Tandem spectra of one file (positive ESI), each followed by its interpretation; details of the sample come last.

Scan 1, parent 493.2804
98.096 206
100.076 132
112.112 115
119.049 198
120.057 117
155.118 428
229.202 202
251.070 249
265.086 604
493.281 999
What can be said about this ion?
[M+H]+ of C28H36N4O4; a weak lead is O=C1C2c3cc(ccc3OC2c2ccc(O)cc2)C2CC(O)=NCCCN1CCCCNCCCN2 or something close to it. Confidence 0.52. Retention time: 2.1 min.
Peak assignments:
- 98.096 C6H12N+
- 100.076 C5H10NO+
- 112.112 C7H14N+
- 119.049 C8H7O+
- 120.057 C8H8O+•
- 155.118 C8H15N2O+
- 229.202 C11H25N4O+
- 251.070 C16H11O3+
- 265.086 C17H13O3+
- 493.281 C28H37N4O4+ precursor
Candidates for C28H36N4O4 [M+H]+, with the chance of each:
- O=C1C2c3cc(ccc3OC2c2ccc(O)cc2)C2CC(O)=NCCCN1CCCCNCCCN2: 0.35
- O=C1CC2NCCCNCCCCN(CCCN1)C(=O)C=Cc1ccc(O)c(c1)Oc1ccc2cc1: 0.12
- O=C1CC2NCCCNCCCCN(CCCN1)C(=O)C1c3c(cccc32)OC1c1ccc(O)cc1: 0.11
- O=C1CC2NCCCCNCCCN(CCCN1)C(=O)C1c3cc2ccc3OC1c1ccc(O)cc1: 0.06
- not listed: 0.36

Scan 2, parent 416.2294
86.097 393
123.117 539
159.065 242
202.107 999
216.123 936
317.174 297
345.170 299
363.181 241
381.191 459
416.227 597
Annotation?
Best ion formula, uncertain: C20H34NO8+. This scan alone may not settle the call. Confidence 0.74. Retention time: 2.1 min.
Peak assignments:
- 123.117 C9H15+
- 159.065 C7H11O4+
- 202.107 C9H16NO4+
- 216.123 C10H18NO4+
- 317.174 C19H25O4+
- 345.170 C20H25O5+
- 363.181 C20H27O6+
- 381.191 C20H29O7+
- 416.227 C20H34NO8+ precursor

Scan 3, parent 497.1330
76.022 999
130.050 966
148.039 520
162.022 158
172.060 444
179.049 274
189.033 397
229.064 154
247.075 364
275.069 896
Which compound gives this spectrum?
Ion C20H25N4O9S+, likely [M+H]+ of C20H24N4O9S; structure open. Likely class: Carboxylic acids and derivatives. Confidence 0.80. Retention time: 2.1 min.
Peak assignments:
- 76.022 C2H6NS+
- 130.050 C5H8NO3+
- 148.039 C8H6NO2+
- 162.022 C5H8NO3S+
- 172.060 C7H10NO4+

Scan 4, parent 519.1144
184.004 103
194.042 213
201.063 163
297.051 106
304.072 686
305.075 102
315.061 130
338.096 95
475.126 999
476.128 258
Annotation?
Ion C20H24N4NaO9S+, likely [M+Na]+ of C20H24N4O9S; structure open. Likely class: Carboxylic acids and derivatives. Another ion of the same compound would help confirm this. Confidence 0.75. Retention time: 2.1 min.
Peak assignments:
- 194.042 C7H9NNaO4+
- 201.063 C9H10N2NaO2+
- 475.126 C19H24N4NaO7S+

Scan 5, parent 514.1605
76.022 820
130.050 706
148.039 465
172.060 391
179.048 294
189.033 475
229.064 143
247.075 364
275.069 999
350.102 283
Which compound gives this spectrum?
Best ion formula, uncertain: C20H28N5O9S+. Another ion of the same compound would help confirm this. Confidence 0.70. Retention time: 2.2 min.
Peak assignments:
- 76.022 C2H6NS+
- 130.050 C5H8NO3+
- 148.039 C8H6NO2+
- 172.060 C7H10NO4+
- 350.102 C12H20N3O7S+

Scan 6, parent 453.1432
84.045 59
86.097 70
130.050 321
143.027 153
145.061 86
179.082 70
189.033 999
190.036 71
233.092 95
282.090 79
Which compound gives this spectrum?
Ion C19H25N4O7S+, likely [M+H]+ of C19H24N4O7S; structure open. Confidence 0.73. Retention time: 2.2 min.
Peak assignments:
- 84.045 C4H6NO+
- 86.097 C5H12N+
- 130.050 C5H8NO3+
- 143.027 C5H7N2OS+
- 145.061 C5H9N2O3+
- 179.082 C9H11N2O2+
- 233.092 C12H13N2O3+
- 282.090 C12H16N3O3S+
Candidates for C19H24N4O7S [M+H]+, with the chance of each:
- CC(=O)NC(CCC(=O)NC(CSC=Nc1ccccc1)C(=O)NCC(=O)O)C(=O)O (in silico): 0.18
- not listed: 0.82

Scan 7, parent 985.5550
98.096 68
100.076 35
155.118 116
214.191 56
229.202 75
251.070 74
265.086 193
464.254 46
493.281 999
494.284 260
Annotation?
Best ion formula, uncertain: C56H73N8O8+. Confidence 0.62. Retention time: 2.2 min.
Peak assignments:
- 98.096 C6H12N+
- 155.118 C8H15N2O+
- 214.191 C11H24N3O+
- 229.202 C11H25N4O+
- 251.070 C16H11O3+

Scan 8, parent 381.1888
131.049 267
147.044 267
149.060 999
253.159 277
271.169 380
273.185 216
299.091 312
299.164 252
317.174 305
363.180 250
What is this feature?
Neutral losses: CH2O2 + H2O to 317.174. Retention time: 2.2 min.

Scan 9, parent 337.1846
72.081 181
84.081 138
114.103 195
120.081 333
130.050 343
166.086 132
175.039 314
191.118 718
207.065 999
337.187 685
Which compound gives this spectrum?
[M+H]+ of C16H24N4O4; a weak lead is Sinapoylagmatine, COc1cc(C=CC(=O)NCCCCN=C(N)N)cc(OC)c1O or something close to it. This scan alone may not settle the call. Confidence 0.52. Retention time: 2.2 min.
Peak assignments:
- 72.081 C4H10N+
- 84.081 C5H10N+
- 114.103 C5H12N3+
- 120.081 C8H10N+
- 130.050 C5H8NO3+
- 166.086 C9H12NO2+
- 175.039 C10H7O3+
- 191.118 C11H15N2O+
- 207.065 C11H11O4+
- 337.187 C16H25N4O4+ precursor
Candidates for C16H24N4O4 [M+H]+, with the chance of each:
- Sinapoylagmatine, COc1cc(C=CC(=O)NCCCCN=C(N)N)cc(OC)c1O: 0.18
- not listed: 0.82

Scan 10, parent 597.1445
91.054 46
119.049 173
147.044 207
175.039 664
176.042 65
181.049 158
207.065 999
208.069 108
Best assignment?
Best ion formula, uncertain: C26H29O16+. Likely class: Organooxygen compounds. Confidence 0.79. Retention time: 2.2 min.
Peak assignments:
- 91.054 C7H7+
- 119.049 C8H7O+
- 147.044 C9H7O2+
- 175.039 C10H7O3+
- 181.049 C9H9O4+
- 207.065 C11H11O4+

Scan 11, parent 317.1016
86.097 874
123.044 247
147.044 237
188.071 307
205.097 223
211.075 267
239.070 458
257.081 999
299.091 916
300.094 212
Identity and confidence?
Neutral losses: H2O to 299.091, C2H4O2 to 257.081. Fragments with one fitting formula: 86.097 C5H12N+. Possible markers: 86.097 (leucine or isoleucine immonium). Retention time: 2.2 min.

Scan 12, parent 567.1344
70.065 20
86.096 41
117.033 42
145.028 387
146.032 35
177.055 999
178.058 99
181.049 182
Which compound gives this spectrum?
Best ion formula, uncertain: C25H27O15+. Confidence 0.66. Retention time: 2.2 min.
Peak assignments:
- 117.033 C8H5O+
- 145.028 C9H5O2+
- 177.055 C10H9O3+
- 181.049 C9H9O4+
Candidates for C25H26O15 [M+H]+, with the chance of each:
- COc1cc(C=CC(=O)OC(C(=O)O)C(O)C(O)C(OC(=O)c2cc(OC)c(O)c(OC)c2)C(=O)O)ccc1O (in silico): 0.13
- not listed: 0.87

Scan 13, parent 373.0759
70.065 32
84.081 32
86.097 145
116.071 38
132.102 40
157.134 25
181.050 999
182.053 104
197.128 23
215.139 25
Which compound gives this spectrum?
Ranked ion formulas (unconfirmed): C12H19N2NaO8P+, score 0.31. Fragments with one fitting formula: 86.097 C5H12N+. Retention time: 2.2 min.

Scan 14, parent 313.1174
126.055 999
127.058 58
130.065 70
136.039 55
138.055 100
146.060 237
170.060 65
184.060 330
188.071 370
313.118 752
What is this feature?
Tentatively Calipyridone C, Cc1cc(O)cc(=O)n1C(Cc1c[nH]c2ccccc12)C(=O)O (C17H16N2O4, [M+H]+). Confidence 0.51. Retention time: 2.2 min.
Peak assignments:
- 126.055 C6H8NO2+
- 130.065 C9H8N+
- 136.039 C7H6NO2+
- 138.055 C7H8NO2+
- 146.060 C9H8NO+
- 170.060 C11H8NO+
- 184.060 C8H10NO4+
- 188.071 C11H10NO2+
- 313.118 C17H17N2O4+ precursor
Candidates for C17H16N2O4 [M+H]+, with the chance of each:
- Calipyridone C, Cc1cc(O)cc(=O)n1C(Cc1c[nH]c2ccccc12)C(=O)O: 0.51
- 2-(2,6-dihydroxyanilino)-3-(1H-indol-3-yl)propanoic acid, O=C(O)C(Cc1c[nH]c2ccccc12)Nc1c(O)cccc1O: 0.03
- not listed: 0.46

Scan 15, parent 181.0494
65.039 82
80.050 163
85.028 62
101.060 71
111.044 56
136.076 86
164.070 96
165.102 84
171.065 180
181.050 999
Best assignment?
Fragments with one fitting formula: 85.028 C4H5O2+, 65.039 C5H5+. Retention time: 2.2 min.

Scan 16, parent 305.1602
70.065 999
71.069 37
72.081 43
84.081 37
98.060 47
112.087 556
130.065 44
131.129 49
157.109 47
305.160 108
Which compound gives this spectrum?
Best ion formula, uncertain: C15H21N4O3+. Confidence 0.54. Retention time: 2.2 min.
Peak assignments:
- 70.065 C4H8N+
- 72.081 C4H10N+
- 98.060 C5H8NO+
- 112.087 C5H10N3+
- 130.065 C9H8N+
- 131.129 C5H15N4+
- 157.109 C6H13N4O+
- 305.160 C15H21N4O3+ precursor
Candidates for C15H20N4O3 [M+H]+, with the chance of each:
- COc1cc(C=CC(=O)NC2CCCN2C(=N)N)ccc1O (in silico): 0.13
- not listed: 0.87

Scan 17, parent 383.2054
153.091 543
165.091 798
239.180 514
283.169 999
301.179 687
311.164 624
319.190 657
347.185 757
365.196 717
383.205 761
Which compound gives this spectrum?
Ranked ion formulas (unconfirmed): C21H27N4O3+, score 0.12. Neutral losses: H2O to 365.196, 2 H2O to 347.185, CH2O2 + H2O to 319.190. Retention time: 2.3 min.

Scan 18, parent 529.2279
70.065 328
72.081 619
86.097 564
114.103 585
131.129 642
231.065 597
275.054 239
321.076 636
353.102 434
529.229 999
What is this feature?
Best ion formula, uncertain: C26H33N4O8+. Confidence 0.54. Retention time: 2.3 min.
Peak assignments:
- 70.065 C4H8N+
- 72.081 C4H10N+
- 86.097 C5H12N+
- 114.103 C5H12N3+
- 131.129 C5H15N4+
- 275.054 C14H11O6+
- 321.076 C19H13O5+
- 353.102 C20H17O6+
- 529.229 C26H33N4O8+ precursor

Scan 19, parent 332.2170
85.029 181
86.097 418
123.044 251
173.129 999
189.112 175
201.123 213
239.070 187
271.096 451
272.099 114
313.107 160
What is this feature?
Ion C15H30N3O5+, likely [M+H]+ of C15H29N3O5; structure open. This scan alone may not settle the call. Confidence 0.90. Retention time: 2.3 min.
Peak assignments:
- 85.029 C4H5O2+
- 86.097 C5H12N+
- 123.044 C7H7O2+
- 173.129 C8H17N2O2+
- 189.112 C9H17O4+
- 201.123 C9H17N2O3+

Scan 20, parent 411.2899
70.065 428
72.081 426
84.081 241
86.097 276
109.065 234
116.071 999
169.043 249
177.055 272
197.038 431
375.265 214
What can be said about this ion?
Fragments with one fitting formula: 116.071 C5H10NO2+, 86.097 C5H12N+, 84.081 C5H10N+, 72.081 C4H10N+, 70.065 C4H8N+. Possible markers: 86.097 (leucine or isoleucine immonium), 84.081 (lysine or pipecolate immonium), 70.065 (proline immonium). Retention time: 2.3 min.

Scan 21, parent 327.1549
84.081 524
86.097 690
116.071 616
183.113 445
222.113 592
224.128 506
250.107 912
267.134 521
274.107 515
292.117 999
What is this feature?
Ranked ion formulas (unconfirmed): C15H23N2O6+, score 0.47. Neutral losses: H2O + NH3 to 292.117, C2H4O2 to 267.134. Fragments with one fitting formula: 116.071 C5H10NO2+, 86.097 C5H12N+, 84.081 C5H10N+. Possible markers: 86.097 (leucine or isoleucine immonium), 84.081 (lysine or pipecolate immonium). Retention time: 2.3 min.

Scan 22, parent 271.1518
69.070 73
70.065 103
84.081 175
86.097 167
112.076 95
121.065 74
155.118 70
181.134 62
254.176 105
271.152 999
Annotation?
Best ion formula, uncertain: C10H19N6O3+. The call may need more than this one scan. Confidence 0.59. Retention time: 2.3 min.
Peak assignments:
- 69.070 C5H9+
- 70.065 C4H8N+
- 84.081 C5H10N+
- 86.097 C5H12N+
- 112.076 C6H10NO+
- 155.118 C8H15N2O+
- 271.152 C10H19N6O3+ precursor

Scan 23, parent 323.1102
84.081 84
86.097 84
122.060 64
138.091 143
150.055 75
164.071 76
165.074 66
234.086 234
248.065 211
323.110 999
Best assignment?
Fragments with one fitting formula: 86.097 C5H12N+, 84.081 C5H10N+. Possible markers: 86.097 (leucine or isoleucine immonium), 84.081 (lysine or pipecolate immonium). Retention time: 2.3 min.

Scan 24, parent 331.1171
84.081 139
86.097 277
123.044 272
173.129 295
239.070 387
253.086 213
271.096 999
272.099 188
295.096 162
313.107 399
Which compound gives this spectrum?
Ranked ion formulas (unconfirmed): C10H25N2O6P2+, score 0.17. Neutral losses: H2O to 313.107, 2 H2O to 295.096, C2H4O2 to 271.096. Fragments with one fitting formula: 86.097 C5H12N+, 84.081 C5H10N+. Possible markers: 86.097 (leucine or isoleucine immonium). Retention time: 2.3 min.

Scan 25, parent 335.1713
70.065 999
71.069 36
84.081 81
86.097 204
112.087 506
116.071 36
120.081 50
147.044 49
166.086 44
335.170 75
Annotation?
Best ion formula, uncertain: C16H23N4O4+. Confidence 0.66. Retention time: 2.3 min.
Peak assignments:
- 70.065 C4H8N+
- 84.081 C5H10N+
- 86.097 C5H12N+
- 112.087 C5H10N3+
- 120.081 C8H10N+
- 147.044 C9H7O2+
- 166.086 C9H12NO2+
- 335.170 C16H23N4O4+ precursor

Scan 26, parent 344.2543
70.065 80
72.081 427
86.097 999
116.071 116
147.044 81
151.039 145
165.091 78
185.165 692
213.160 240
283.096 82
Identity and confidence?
[M+H]+ of C17H33N3O4; a weak lead is Val-Leu-Ile, CCC(C)C(NC(=O)C(CC(C)C)NC(=O)C(N)C(C)C)C(=O)O or something close to it. Likely class: Polypeptides. Confidence 0.51. Retention time: 2.3 min.
Peak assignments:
- 70.065 C4H8N+
- 72.081 C4H10N+
- 86.097 C5H12N+
- 116.071 C5H10NO2+
- 147.044 C9H7O2+
- 151.039 C8H7O3+
- 165.091 C10H13O2+
- 185.165 C10H21N2O+
- 213.160 C11H21N2O2+
Candidates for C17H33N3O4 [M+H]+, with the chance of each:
- Val-Ile-Ile, CCC(C)C(NC(=O)C(NC(=O)C(N)C(C)C)C(C)CC)C(=O)O: 0.06
- Val-Ile-Leu, CCC(C)C(NC(=O)C(N)C(C)C)C(=O)NC(CC(C)C)C(=O)O: 0.04
- Val-Leu-Ile, CCC(C)C(NC(=O)C(CC(C)C)NC(=O)C(N)C(C)C)C(=O)O: 0.03
- not listed: 0.87

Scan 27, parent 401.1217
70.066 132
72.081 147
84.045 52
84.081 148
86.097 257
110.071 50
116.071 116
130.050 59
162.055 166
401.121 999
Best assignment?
Fragments with one fitting formula: 130.050 C5H8NO3+, 116.071 C5H10NO2+, 86.097 C5H12N+, 84.081 C5H10N+, 84.045 C4H6NO+, 72.081 C4H10N+, 70.066 C4H8N+. Possible markers: 86.097 (leucine or isoleucine immonium), 84.081 (lysine or pipecolate immonium), 84.045 (glutamate or glutamine fragment). Retention time: 2.3 min.

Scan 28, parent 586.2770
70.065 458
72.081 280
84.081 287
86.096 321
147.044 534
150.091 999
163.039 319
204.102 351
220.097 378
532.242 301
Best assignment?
Fragments with one fitting formula: 86.096 C5H12N+, 84.081 C5H10N+, 72.081 C4H10N+, 70.065 C4H8N+. Possible markers: 86.096 (leucine or isoleucine immonium), 84.081 (lysine or pipecolate immonium), 70.065 (proline immonium). Retention time: 2.3 min.

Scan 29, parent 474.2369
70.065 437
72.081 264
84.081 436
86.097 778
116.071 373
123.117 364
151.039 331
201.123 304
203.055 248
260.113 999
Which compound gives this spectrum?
Fragments with one fitting formula: 123.117 C9H15+, 116.071 C5H10NO2+, 86.097 C5H12N+, 84.081 C5H10N+, 72.081 C4H10N+, 70.065 C4H8N+. Possible markers: 86.097 (leucine or isoleucine immonium), 84.081 (lysine or pipecolate immonium), 70.065 (proline immonium). Retention time: 2.3 min.

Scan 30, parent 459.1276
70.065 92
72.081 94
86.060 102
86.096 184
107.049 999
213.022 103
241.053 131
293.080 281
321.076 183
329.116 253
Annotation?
Ranked ion formulas (unconfirmed): C17H24N4O9P+, score 0.15. Fragments with one fitting formula: 86.096 C5H12N+, 86.060 C4H8NO+, 72.081 C4H10N+, 70.065 C4H8N+. Possible markers: 86.096 (leucine or isoleucine immonium). Retention time: 2.3 min.

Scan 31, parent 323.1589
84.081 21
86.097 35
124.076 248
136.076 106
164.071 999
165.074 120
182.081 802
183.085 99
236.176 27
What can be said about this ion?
Best ion formula, uncertain: C16H23N2O5+. Confidence 0.51. Retention time: 2.3 min.
Peak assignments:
- 124.076 C7H10NO+
- 136.076 C8H10NO+
- 164.071 C9H10NO2+
- 182.081 C9H12NO3+

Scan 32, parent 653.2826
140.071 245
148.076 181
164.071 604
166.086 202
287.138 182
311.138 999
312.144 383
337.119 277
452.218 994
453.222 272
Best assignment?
Not annotated. Retention time: 2.3 min.

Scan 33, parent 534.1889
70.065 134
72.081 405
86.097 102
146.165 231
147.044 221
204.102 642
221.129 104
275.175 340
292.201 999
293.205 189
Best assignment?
Ion C25H32N3O8S+, likely [M+H]+ of C25H31N3O8S; structure open. Likely class: Organic sulfuric acids and derivatives. Confidence 0.88. Retention time: 2.4 min.
Peak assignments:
- 70.065 C4H8N+
- 72.081 C4H10N+
- 86.097 C5H12N+
- 146.165 C7H20N3+
- 147.044 C9H7O2+
- 204.102 C12H14NO2+
- 221.129 C12H17N2O2+
- 275.175 C16H23N2O2+
- 292.201 C16H26N3O2+
Candidates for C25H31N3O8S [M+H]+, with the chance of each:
- O=C(C=Cc1ccc(O)cc1)NCCCCNCCCNC(=O)C=Cc1ccc(O)c(OS(=O)(=O)O)c1 (in silico): 0.12
- O=C(C=Cc1ccc(O)cc1)NCCCCNCCCNC(=O)C=Cc1ccc(OS(=O)(=O)O)c(O)c1 (in silico): 0.05
- not listed: 0.83

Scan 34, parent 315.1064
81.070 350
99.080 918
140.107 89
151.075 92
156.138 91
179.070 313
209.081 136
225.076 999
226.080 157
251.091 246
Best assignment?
Neutral losses: CH2O2 + H2O to 251.091. Fragments with one fitting formula: 81.070 C6H9+. Retention time: 2.4 min.

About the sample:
Species: Mus musculus
Acquired on: Q Exactive
Study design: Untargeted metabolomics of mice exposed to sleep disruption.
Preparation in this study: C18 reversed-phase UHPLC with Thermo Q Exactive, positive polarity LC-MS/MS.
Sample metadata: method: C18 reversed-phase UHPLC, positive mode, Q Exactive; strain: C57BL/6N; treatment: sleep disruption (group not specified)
Study: ONR MouseStudy
Accession: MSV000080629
